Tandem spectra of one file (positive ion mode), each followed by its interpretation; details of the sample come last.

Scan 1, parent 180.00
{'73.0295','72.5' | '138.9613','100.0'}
Reads as inorganic or metal-containing ion. This scan alone may not settle the call. Elutes at 6.4 min.

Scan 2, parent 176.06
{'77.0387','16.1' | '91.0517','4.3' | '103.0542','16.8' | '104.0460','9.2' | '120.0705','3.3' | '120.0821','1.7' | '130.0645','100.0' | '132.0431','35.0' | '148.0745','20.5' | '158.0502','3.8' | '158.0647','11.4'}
Reads as inorganic or metal-containing ion. This scan alone may not settle the call. Elutes at 6.5 min.

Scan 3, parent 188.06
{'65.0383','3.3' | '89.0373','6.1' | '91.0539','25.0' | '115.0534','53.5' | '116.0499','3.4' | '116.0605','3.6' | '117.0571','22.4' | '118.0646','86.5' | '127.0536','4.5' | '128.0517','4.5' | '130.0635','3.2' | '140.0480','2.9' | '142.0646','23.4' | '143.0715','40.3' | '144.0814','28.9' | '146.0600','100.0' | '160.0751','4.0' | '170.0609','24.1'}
Reads as inorganic or metal-containing ion. This scan alone may not settle the call. Elutes at 6.5 min.

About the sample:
Acquired on: ABI Sciex 5600 TripleTOF
Study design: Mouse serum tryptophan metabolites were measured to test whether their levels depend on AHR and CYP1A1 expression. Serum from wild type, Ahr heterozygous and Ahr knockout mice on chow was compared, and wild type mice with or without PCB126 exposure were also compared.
Run type: standard
Run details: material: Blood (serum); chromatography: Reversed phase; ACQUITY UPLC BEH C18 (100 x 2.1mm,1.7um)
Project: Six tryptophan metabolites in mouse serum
